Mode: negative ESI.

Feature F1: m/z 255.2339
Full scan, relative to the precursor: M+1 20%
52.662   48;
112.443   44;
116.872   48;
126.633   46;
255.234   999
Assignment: Composition C16H31O2-; not identified further. This scan alone may not settle the call. Elutes at 17.1 min. Energy setting: 77.

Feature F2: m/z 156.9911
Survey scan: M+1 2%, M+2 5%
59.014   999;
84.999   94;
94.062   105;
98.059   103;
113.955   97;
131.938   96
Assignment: Neutral losses: H3PO4 to 59.014. Elutes at 17.2 min. Energy setting: 77.

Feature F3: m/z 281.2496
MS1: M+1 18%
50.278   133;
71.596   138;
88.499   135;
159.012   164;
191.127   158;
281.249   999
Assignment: Composition C18H33O2-; not identified further. This scan alone may not settle the call. Elutes at 17.1 min. Energy setting: 77.

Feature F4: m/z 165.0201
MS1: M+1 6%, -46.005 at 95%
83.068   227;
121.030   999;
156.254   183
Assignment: Best ion formula, uncertain: C8H5O4-. Elutes at 17.2 min. Energy setting: 77.
Fragment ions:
- 121.030 C7H5O2-

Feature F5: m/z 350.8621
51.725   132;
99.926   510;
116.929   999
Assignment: Reads as inorganic or metal-containing ion. Elutes at 17.2 min. Energy setting: 77.

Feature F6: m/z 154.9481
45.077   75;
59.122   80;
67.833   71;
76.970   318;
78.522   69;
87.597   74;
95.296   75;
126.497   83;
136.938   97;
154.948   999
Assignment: Best ion formula, uncertain: C2H3O4S2-. The spectrum may be mixed. Elutes at 17.2 min. Energy setting: 77.

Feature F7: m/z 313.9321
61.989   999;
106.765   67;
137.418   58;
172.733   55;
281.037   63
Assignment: Reads as inorganic or metal-containing ion. This scan alone may not settle the call. Elutes at 17.1 min. Energy setting: 77.

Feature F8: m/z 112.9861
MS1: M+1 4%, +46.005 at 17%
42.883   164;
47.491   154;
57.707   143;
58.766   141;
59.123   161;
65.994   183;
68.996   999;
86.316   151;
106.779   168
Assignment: Composition C2F3O2-; not identified further. This scan alone may not settle the call. Much of the strong signal is not assigned to this ion. Elutes at 17.1 min. Energy setting: 77.

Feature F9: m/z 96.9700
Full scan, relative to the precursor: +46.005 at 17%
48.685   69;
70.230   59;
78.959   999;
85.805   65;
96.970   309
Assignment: Best ion formula, uncertain: CH2ClO3-. This scan alone may not settle the call. Elutes at 17.1 min. Energy setting: 77.
Chance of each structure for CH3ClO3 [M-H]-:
- chloromethanetriol, OC(O)(O)Cl: 0.22
- something else: 0.78
Fragment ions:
- 78.959 CClO2-
- 96.970 CH2ClO3- (precursor)

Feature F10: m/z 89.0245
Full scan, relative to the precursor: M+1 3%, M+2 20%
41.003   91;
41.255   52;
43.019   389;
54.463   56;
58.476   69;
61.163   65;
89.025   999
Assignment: Composition C3H5O3-; not identified further. Elutes at 17.2 min. Energy setting: 77.
Fragment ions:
- 41.003 C2HO-
- 43.019 C2H3O-
- 89.025 C3H5O3- (precursor)

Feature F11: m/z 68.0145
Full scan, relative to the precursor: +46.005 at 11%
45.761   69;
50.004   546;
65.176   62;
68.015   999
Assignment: Likely formula C3H3NO ([M-H]-, ion C3H2NO-). This scan alone may not settle the call. Elutes at 17.1 min. Energy setting: 77.
Fragment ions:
- 50.004 C3N-
- 68.015 C3H2NO- (precursor)

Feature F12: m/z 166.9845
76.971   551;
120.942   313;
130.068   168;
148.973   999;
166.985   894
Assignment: Reads as inorganic or metal-containing ion. Elutes at 17.1 min. Energy setting: 77.

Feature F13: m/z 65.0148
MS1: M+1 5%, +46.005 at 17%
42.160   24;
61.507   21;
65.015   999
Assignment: Composition C3HN2-; not identified further. This scan alone may not settle the call. Elutes at 17.1 min. Energy setting: 77.

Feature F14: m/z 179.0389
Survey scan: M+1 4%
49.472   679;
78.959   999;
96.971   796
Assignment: Best ion formula, uncertain: C6H11O4S-. This scan alone may not settle the call. Much of the strong signal is not assigned to this ion. Elutes at 17.1 min. Energy setting: 77.

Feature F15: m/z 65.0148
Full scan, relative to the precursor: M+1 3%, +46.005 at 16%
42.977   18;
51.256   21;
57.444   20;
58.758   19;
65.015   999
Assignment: Best ion formula, uncertain: C3HN2-. This scan alone may not settle the call. Elutes at 17.2 min. Energy setting: 77.

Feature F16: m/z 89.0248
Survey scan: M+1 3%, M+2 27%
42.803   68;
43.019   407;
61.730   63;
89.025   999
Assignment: Composition C3H5O3-; not identified further. This scan alone may not settle the call. Elutes at 17.1 min. Energy setting: 77.
Fragment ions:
- 43.019 C2H3O-
- 89.025 C3H5O3- (precursor)

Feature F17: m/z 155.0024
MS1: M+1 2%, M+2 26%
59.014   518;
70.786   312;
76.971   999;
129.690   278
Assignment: Best ion formula, uncertain: C3H7O5S-. Elutes at 17.1 min. Energy setting: 77.
Chance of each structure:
- LLQ, O=S(=O)(O)CC(O)CO as [M-H]-: 0.06
- methyl hydroxymethanesulfinate, COS(=O)CO as [M+HCOO]-: 0.04
- 1,2,3-trihydroxypropane-1-sulfinic acid, O=S(O)C(O)C(O)CO as [M-H]-: 0.04
- something else: 0.86
Fragment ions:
- 59.014 C2H3O2-
- 76.971 CHO2S-

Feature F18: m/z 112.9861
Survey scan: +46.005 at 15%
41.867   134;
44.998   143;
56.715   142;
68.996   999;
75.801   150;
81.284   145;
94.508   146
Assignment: [M-H]- of C2HF3O2; a weak lead is Trifluoroacetic acid, O=C(O)C(F)(F)F or something close to it. Likely class: Carboxylic acids and derivatives. Elutes at 17.2 min. Energy setting: 77.
Chance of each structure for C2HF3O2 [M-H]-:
- Trifluoroacetic acid, O=C(O)C(F)(F)F: 0.49
- something else: 0.51
Fragment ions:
- 68.996 CF3-

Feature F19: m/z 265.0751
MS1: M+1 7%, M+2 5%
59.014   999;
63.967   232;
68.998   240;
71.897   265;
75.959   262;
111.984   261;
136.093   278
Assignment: Best ion formula, uncertain: C10H17O6S-. This scan alone may not settle the call. Elutes at 17.2 min. Energy setting: 77.
Fragment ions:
- 59.014 C2H3O2-
- 68.998 C3HO2-

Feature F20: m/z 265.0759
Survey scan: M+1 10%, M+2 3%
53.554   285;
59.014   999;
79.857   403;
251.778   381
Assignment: Best ion formula, uncertain: C10H17O6S-. This scan alone may not settle the call. Much of the strong signal is not assigned to this ion. Elutes at 17.1 min. Energy setting: 77.

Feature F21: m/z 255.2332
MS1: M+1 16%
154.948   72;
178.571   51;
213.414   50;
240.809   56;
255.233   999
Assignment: Composition C16H31O2-; not identified further. This scan alone may not settle the call. Elutes at 17.2 min. Energy setting: 77.

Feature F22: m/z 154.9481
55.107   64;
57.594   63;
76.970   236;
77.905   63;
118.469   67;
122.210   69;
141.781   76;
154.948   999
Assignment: Composition C2H3O4S2-; not identified further. This scan alone may not settle the call. The spectrum may be mixed. Elutes at 17.1 min. Energy setting: 77.

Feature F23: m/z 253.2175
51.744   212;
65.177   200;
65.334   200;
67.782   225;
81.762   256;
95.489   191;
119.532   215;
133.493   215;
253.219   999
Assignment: Best ion formula, uncertain: C16H29O2-. This scan alone may not settle the call. Much of the strong signal is not assigned to this ion. The spectrum may be mixed. Elutes at 17.2 min. Energy setting: 77.

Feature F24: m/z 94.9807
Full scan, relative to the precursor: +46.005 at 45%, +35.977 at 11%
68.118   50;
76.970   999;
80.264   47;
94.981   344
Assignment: Composition CH3O3S-; not identified further. This scan alone may not settle the call. Elutes at 17.2 min. Energy setting: 77.
Chance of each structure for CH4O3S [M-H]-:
- Methanesulfonic acid, CS(=O)(=O)O: 0.23
- C=S(=O)(O)O: 0.03
- something else: 0.74
Fragment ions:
- 76.970 CHO2S-
- 94.981 CH3O3S- (precursor)

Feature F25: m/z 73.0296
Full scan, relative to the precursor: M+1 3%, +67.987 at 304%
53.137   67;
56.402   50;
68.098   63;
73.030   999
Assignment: Composition C3H5O2-; not identified further. This scan alone may not settle the call. Elutes at 17.2 min. Energy setting: 77.

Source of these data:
Organism or sample type: Escherichia coli
Acquired on: Thermo Orbitrap Exploris 240
This injection: strain: clinical isolate; time: 0 h; dose: 4x MIC; material: bacterial cell pellet
Project: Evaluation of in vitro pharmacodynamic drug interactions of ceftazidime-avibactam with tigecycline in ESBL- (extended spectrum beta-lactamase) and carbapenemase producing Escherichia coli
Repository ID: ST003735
